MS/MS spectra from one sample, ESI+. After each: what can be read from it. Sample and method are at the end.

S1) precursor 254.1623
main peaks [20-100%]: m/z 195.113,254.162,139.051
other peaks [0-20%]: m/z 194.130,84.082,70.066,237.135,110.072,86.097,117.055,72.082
[M+H]+ of C11H19N5O2; a weak lead is Verpacamide A, NC(N)=NCCCC1NC(=O)C2CCCN2C1=O or something close to it. Class: Carboxylic acids and derivatives. Confidence 0.56. RT 6.6 min.
Candidates for C11H19N5O2 [M+H]+, with the chance of each: Verpacamide A, NC(N)=NCCCC1NC(=O)C2CCCN2C1=O 0.56 | other 0.44
Assigned peaks: 70.066 C4H8N+ | 84.082 C5H10N+ | 86.097 C5H12N+ | 110.072 C5H8N3+ | 139.051 C6H7N2O2+ | 194.130 C10H16N3O+ | 195.113 C10H15N2O2+ | 237.135 C11H17N4O2+ | 254.162 precursor

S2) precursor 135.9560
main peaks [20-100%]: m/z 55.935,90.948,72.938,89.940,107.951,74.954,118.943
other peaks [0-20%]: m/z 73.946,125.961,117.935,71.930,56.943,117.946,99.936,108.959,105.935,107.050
Reads as inorganic or metal-containing ion. Confidence 0.80. RT 2.4 min.

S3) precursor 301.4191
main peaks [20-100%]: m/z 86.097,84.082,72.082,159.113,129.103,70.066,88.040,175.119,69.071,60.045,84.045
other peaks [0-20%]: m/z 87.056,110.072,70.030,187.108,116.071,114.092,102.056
Small ions: 88.040 C3H6NO2+, 87.056 C3H7N2O+, 86.097 C5H12N+, 84.082 C5H10N+, 84.045 C4H6NO+, 72.082 C4H10N+, 70.066 C4H8N+, 70.030 C3H4NO+, 69.071 C5H9+, 60.045 C2H6NO+. Commonly read as 86.097 (leucine or isoleucine immonium), 84.082 (lysine or pipecolate immonium), 84.045 (glutamate or glutamine fragment), though other structures fit. RT 6.6 min.

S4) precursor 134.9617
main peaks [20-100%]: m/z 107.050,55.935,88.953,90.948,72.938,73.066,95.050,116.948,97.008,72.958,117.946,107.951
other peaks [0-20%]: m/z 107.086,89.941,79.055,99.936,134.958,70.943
Probably not a sample metabolite as such: iron adduct ion, FeCH5NO3+. Confidence 0.97. RT 0.8 min.

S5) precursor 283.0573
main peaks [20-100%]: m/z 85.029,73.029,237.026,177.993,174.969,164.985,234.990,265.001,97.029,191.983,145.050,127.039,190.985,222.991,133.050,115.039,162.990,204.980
Small ions: 115.039 C5H7O3+, 97.029 C5H5O2+, 85.029 C4H5O2+, 73.029 C3H5O2+. RT 0.2 min.

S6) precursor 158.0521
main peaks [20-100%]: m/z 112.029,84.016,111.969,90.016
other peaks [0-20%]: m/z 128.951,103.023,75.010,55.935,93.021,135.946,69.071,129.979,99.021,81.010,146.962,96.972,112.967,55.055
Unassigned. RT 1.2 min.

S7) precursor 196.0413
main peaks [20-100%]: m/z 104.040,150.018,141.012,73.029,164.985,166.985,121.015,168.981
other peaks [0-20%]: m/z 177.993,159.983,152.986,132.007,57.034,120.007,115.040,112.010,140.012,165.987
Small ions: 73.029 C3H5O2+, 57.034 C3H5O+. RT 0.3 min.

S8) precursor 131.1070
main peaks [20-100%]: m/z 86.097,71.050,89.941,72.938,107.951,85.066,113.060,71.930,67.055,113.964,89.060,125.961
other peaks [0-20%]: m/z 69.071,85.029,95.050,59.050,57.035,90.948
Mass differences fit C3H6 to 89.060, C2H6O to 85.066. Small ions: 89.060 C4H9O2+, 86.097 C5H12N+, 85.066 C5H9O+, 71.050 C4H7O+, 69.071 C5H9+, 59.050 C3H7O+, 57.035 C3H5O+. Commonly read as 89.060 (polyethylene glycol unit), 86.097 (leucine or isoleucine immonium), though other structures fit. RT 5.8 min.

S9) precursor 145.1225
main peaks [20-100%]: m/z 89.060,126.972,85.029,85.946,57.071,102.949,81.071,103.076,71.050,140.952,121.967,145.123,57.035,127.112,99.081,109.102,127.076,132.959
The ion is C8H17O2+. RT 1.5 min.

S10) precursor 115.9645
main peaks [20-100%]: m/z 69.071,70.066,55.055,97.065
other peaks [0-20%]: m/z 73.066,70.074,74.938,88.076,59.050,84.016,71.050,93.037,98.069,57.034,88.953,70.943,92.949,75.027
Unassigned. RT 1.6 min.

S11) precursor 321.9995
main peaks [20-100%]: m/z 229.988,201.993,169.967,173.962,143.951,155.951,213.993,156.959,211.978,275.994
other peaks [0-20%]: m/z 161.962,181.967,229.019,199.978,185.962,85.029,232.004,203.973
Reads as metal adduct ion. Confidence 0.59. RT 0.2 min.

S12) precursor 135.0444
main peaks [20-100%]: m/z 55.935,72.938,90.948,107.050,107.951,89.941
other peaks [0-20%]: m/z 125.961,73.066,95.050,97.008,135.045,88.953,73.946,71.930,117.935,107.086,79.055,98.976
The ion is C8H7O2+. Much of the strong signal is not assigned to this ion. RT 4.5 min.

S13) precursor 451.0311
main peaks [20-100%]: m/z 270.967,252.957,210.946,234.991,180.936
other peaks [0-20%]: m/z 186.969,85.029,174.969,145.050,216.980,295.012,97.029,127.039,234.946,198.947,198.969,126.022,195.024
Reads as inorganic or metal-containing ion. Confidence 0.80. RT 0.1 min.

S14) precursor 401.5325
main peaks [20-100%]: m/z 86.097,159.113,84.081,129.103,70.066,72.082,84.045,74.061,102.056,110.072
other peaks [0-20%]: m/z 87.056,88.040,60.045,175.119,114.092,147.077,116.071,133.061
Small ions: 147.077 C5H11N2O3+, 116.071 C5H10NO2+, 114.092 C6H12NO+, 110.072 C5H8N3+, 102.056 C4H8NO2+, 88.040 C3H6NO2+, 87.056 C3H7N2O+, 86.097 C5H12N+, 84.081 C5H10N+, 84.045 C4H6NO+, 74.061 C3H8NO+, 72.082 C4H10N+, 70.066 C4H8N+, 60.045 C2H6NO+. Commonly read as 110.072 (histidine immonium), 86.097 (leucine or isoleucine immonium), 84.081 (lysine or pipecolate immonium), though other structures fit. RT 6.6 min.

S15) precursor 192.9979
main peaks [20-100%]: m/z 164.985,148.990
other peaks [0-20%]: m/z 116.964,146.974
Reads as inorganic or metal-containing ion. Confidence 0.65. RT 0.3 min.

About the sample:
Source: Mus musculus
Mass spectrometer: Q-Exactive
Study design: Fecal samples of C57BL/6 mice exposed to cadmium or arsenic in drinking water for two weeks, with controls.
Method: nanoLC Q-Exactive positive DDA
Strain: C57BL/6
Material: feces
Medium: drinking water
Time: 2 weeks exposure
Study: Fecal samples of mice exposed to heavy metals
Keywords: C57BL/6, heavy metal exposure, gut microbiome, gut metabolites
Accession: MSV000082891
